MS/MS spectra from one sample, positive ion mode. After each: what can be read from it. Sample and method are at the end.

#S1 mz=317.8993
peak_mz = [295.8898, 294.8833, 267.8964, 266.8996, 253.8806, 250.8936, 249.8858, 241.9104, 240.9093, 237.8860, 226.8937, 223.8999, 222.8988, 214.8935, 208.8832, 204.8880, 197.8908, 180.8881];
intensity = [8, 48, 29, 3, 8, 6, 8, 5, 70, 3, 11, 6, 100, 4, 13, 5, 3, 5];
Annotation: Reads as inorganic or metal-containing ion. Estimated probability 0.80. Elutes at 70 s.

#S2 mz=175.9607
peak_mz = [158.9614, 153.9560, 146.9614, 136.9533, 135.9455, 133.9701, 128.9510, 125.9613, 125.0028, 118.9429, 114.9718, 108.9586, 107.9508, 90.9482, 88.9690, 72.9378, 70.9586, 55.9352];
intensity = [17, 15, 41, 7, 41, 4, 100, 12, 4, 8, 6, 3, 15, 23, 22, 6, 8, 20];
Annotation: Reads as inorganic or metal-containing ion. Estimated probability 0.65. Elutes at 71 s.

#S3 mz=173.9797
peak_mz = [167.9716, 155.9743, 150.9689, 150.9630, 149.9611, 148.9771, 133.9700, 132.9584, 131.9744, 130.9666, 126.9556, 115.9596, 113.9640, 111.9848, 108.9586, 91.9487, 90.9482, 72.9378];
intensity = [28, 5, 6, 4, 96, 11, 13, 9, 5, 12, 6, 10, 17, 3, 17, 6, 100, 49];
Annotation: Reads as inorganic or metal-containing ion. Estimated probability 0.80. Elutes at 78 s.

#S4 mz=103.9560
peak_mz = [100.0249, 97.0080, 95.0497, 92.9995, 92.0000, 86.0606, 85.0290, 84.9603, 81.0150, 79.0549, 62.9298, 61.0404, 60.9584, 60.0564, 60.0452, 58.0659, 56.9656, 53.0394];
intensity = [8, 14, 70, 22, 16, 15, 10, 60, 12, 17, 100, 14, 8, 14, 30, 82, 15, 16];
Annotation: Formula: undetermined. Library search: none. Elutes at 80 s.

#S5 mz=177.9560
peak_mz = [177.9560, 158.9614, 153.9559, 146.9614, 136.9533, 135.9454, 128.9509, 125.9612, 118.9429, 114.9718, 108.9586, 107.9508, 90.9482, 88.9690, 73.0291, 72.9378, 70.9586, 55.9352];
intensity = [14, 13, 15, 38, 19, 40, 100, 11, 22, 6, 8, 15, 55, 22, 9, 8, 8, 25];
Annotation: Reads as inorganic or metal-containing ion. Estimated probability 0.80. Elutes at 88 s.

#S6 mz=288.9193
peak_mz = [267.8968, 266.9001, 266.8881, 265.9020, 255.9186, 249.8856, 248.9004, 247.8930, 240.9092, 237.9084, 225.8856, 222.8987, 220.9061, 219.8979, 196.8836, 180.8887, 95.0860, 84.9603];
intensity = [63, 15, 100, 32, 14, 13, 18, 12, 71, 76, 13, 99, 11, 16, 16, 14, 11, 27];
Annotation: Reads as inorganic or metal-containing ion. Estimated probability 0.80. Elutes at 88 s.

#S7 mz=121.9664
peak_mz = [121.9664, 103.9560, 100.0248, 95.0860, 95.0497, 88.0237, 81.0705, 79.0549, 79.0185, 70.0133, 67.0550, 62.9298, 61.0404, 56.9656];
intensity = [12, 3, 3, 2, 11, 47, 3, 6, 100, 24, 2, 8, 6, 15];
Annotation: Formula: undetermined. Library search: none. Elutes at 91 s.

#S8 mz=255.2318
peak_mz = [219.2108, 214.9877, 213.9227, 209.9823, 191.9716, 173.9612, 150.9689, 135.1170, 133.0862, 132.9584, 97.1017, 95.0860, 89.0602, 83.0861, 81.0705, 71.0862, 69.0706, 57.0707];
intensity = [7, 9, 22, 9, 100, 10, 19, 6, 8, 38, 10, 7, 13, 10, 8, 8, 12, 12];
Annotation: The ion is C16H31O2+. Much of the strong signal is not assigned to this ion. Elutes at 93 s.

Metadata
Acquired on: Q Exactive
Study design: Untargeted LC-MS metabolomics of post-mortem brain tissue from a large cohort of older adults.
Run details: run type: blank
Project: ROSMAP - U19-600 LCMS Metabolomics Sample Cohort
Tags: brain
